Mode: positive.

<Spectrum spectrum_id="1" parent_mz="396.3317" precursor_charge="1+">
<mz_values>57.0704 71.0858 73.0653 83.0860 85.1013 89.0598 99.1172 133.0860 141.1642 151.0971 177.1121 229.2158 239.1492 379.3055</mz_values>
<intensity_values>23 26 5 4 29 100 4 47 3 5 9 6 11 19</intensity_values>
<assignment>"C4H9+" "C5H11+" "C4H9O+" "" "C6H13+" "C4H9O2+" "" "C6H13O3+" "" "C6H15O4+" "C8H17O4+" "" "C10H23O6+" "C20H43O6+ loss of NH3"</assignment>
</Spectrum>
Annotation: Tentatively 2-[2-[2-[2-(2-decoxyethoxy)ethoxy]ethoxy]ethoxy]ethanol, CCCCCCCCCCOCCOCCOCCOCCOCCO or a related isomer (C20H42O6, [M+NH4]+). Likely class: Organooxygen compounds. (p = 0.53). RT 6.3 min.
Ranked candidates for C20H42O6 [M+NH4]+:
- 2-[2-[2-[2-(2-decoxyethoxy)ethoxy]ethoxy]ethoxy]ethanol, CCCCCCCCCCOCCOCCOCCOCCOCCO, p=0.53
- CCCCC(C)CCCCOCCOCCOCCOCCOCCO, p=0.06
- CCCCCCC(C)CCOCCOCCOCCOCCOCCO, p=0.05
- CC(C)CCCCCCCOCCOCCOCCOCCOCCO, p=0.04
- CCCCCC(C)CCCOCCOCCOCCOCCOCCO, p=0.04
- none of these, p=0.28

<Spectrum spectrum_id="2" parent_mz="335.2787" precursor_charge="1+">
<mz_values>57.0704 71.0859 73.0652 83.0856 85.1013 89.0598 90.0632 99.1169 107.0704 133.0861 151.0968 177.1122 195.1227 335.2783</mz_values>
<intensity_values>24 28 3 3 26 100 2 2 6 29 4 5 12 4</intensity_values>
<assignment>"C4H9+" "C5H11+" "" "" "C6H13+" "" "" "" "C4H11O3+" "" "C6H15O4+" "" "C8H19O5+" "C18H39O5+ (precursor)"</assignment>
</Spectrum>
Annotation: Tentatively 2-[2-[2-(2-decoxyethoxy)ethoxy]ethoxy]ethanol, CCCCCCCCCCOCCOCCOCCOCCO or a related isomer (C18H38O5, [M+H]+). Likely class: Organooxygen compounds. (p = 0.70). RT 6.3 min.
Ranked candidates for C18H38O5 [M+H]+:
- 2-[2-[2-(2-decoxyethoxy)ethoxy]ethoxy]ethanol, CCCCCCCCCCOCCOCCOCCOCCO, p=0.70
- none of these, p=0.30

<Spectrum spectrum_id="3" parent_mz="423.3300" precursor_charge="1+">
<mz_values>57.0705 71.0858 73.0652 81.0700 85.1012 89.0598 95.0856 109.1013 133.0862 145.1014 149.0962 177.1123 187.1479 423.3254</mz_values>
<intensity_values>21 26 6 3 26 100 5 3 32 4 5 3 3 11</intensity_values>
<assignment>"C4H9+" "C5H11+" "C4H9O+" "" "C6H13+" "C4H9O2+" "C7H11+" "" "C6H13O3+" "" "C10H13O+" "" "" ""</assignment>
</Spectrum>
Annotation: Tentatively CCCCCCCCCCOCCOCCOCCOCCOCCOCCO or a related isomer (C22H46O7, [M+H]+). (p = 0.59). RT 6.3 min.
Ranked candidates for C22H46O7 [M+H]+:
- CCCCCCCCCCOCCOCCOCCOCCOCCOCCO, p=0.59
- none of these, p=0.41

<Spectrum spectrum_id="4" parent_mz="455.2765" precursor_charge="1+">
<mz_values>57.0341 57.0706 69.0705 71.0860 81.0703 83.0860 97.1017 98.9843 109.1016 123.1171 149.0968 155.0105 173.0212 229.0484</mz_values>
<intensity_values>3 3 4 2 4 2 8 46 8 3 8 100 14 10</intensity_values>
<assignment>"" "" "C5H9+" "" "" "" "C7H13+" "H4O4P+" "C8H13+" "" "C10H13O+" "C3H8O5P+" "C3H10O6P+" ""</assignment>
</Spectrum>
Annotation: Tentatively the lipid LPG O-15:1 (C21H43O8P, [M+H]+). (p = 0.50). RT 6.3 min.

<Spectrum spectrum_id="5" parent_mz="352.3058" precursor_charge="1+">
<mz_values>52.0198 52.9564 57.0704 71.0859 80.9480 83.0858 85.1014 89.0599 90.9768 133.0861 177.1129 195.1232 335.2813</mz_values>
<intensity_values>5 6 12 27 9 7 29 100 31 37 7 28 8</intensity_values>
<assignment>"" "" "C4H9+" "C5H11+" "" "C6H11+" "C6H13+" "" "" "" "" "C8H19O5+" ""</assignment>
</Spectrum>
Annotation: Tentatively 2-[2-[2-(2-decoxyethoxy)ethoxy]ethoxy]ethanol, CCCCCCCCCCOCCOCCOCCOCCO or a related isomer (C18H38O5, [M+NH4]+). Likely class: Organooxygen compounds. (p = 0.62). RT 6.3 min.
Ranked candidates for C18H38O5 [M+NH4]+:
- 2-[2-[2-(2-decoxyethoxy)ethoxy]ethoxy]ethanol, CCCCCCCCCCOCCOCCOCCOCCO, p=0.62
- 2-[2-[2-[2-(8-methylnonoxy)ethoxy]ethoxy]ethoxy]ethanol, CC(C)CCCCCCCOCCOCCOCCOCCO, p=0.07
- none of these, p=0.31

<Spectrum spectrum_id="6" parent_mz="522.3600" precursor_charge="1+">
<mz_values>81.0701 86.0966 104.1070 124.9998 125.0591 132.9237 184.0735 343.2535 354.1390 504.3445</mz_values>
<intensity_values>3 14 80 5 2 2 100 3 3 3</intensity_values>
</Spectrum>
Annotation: Fragments with one fitting formula: 104.1070 C5H14NO+, 86.0966 C5H12N+. RT 6.4 min.

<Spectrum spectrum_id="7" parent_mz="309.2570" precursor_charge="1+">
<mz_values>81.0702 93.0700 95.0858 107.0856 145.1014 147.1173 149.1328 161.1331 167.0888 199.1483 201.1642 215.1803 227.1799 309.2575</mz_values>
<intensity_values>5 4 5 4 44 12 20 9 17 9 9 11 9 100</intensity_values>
<assignment>"C6H9+" "C7H9+" "C7H11+" "C8H11+" "C11H13+" "C11H15+" "C11H17+" "C12H17+" "" "C15H19+" "C15H21+" "C16H23+ loss of C7H10" "C17H23+ loss of C6H10" "C23H33+ (precursor)"</assignment>
</Spectrum>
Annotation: Ion formula probably C23H33+. (p = 0.58). RT 6.4 min.

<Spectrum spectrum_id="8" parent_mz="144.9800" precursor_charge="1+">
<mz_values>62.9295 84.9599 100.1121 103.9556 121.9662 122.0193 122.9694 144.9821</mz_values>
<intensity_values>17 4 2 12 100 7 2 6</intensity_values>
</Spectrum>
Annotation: Reads as inorganic or metal-containing ion. (p = 0.80). RT 6.4 min.

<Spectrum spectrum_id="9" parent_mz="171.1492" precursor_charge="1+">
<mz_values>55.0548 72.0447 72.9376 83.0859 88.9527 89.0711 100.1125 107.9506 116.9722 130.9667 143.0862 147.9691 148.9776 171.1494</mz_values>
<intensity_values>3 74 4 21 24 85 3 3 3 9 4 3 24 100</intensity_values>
<assignment>"" "C3H6NO+ loss of C6H13N" "" "C6H11+ loss of C3H8N2O" "" "C3H9N2O+ loss of C6H10" "" "" "" "" "" "" "" "C9H19N2O+ (precursor)"</assignment>
</Spectrum>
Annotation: [M+H]+ of C9H18N2O; best candidate, uncertain: 3-Cyclohexyl-1,1-dimethylurea, CN(C)C(=O)NC1CCCCC1. (p = 0.58). RT 6.4 min.
Ranked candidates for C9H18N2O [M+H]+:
- 3-Cyclohexyl-1,1-dimethylurea, CN(C)C(=O)NC1CCCCC1, p=0.58
- none of these, p=0.42

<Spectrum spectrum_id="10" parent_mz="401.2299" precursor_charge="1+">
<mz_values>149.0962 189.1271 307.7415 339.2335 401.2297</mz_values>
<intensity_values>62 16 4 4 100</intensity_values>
<assignment>"C10H13O+" "C13H17O+" "" "" "C22H34NaO5+ (precursor)"</assignment>
</Spectrum>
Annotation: Ion formula probably C22H34NaO5+. (p = 0.88). RT 6.4 min.

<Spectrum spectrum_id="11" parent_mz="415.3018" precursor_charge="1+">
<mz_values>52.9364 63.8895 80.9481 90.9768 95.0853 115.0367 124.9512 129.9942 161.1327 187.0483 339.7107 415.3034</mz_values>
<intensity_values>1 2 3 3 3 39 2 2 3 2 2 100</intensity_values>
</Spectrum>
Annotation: Fragments with one fitting formula: 161.1327 C12H17+, 95.0853 C7H11+. RT 6.5 min.

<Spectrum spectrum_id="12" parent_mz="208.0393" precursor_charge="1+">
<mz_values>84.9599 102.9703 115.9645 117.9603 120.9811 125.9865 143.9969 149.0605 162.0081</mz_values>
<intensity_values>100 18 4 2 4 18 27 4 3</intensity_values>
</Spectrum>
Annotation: Likely calcium adduct ion: CaC7H10N3O2+. (p = 0.80). RT 6.5 min.

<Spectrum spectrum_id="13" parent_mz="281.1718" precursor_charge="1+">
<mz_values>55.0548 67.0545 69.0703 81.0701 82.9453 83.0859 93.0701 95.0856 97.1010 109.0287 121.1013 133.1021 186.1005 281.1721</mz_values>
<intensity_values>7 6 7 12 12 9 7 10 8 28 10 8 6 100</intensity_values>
<assignment>"C4H7+" "C5H7+" "C5H9+" "C6H9+" "" "C6H11+" "C7H9+" "C7H11+" "C7H13+" "C6H5O2+" "C9H13+" "C10H13+" "" "C14H26NaO4+ (precursor)"</assignment>
</Spectrum>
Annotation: Ion formula probably C14H26NaO4+. This ion alone may not settle the call. (p = 0.88). RT 6.5 min.

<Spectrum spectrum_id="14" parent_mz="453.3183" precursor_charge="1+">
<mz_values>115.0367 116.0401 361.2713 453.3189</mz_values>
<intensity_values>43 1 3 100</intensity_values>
<assignment>"C3H8NaO3+" "" "C21H38NaO3+ loss of C3H8O3" "C24H46NaO6+ (precursor)"</assignment>
</Spectrum>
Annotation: Ion C24H46NaO6+, likely [M+Na]+ of C24H46O6; structure open. (p = 0.71). RT 6.5 min.

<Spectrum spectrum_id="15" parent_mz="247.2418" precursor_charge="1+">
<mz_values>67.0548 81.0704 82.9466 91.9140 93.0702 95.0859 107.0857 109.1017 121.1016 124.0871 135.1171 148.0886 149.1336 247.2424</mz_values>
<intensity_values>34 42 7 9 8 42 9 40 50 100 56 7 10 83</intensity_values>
<assignment>"C5H7+" "C6H9+" "" "" "C7H9+" "C7H11+" "C8H11+" "C8H13+" "C9H13+" "" "C10H15+" "" "C11H17+ loss of C7H14" "C18H31+ (precursor)"</assignment>
</Spectrum>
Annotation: The ion is C18H31+. (p = 1.00). RT 6.6 min.

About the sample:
Sample origin: Rattus norvegicus
Instrument: Q Exactive
Preparation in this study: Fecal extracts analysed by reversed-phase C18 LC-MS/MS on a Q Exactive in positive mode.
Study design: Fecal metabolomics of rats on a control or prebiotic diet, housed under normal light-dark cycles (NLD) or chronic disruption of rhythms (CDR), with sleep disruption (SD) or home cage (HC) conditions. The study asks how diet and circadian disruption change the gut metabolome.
Material: feces
Treatment: prebiotic diet
Setting: chronic disruption of rhythms
Title: ONR Primary - Rat - fecal
Tags: ONR, Stool, metabolomics, sleep, GNPS
MassIVE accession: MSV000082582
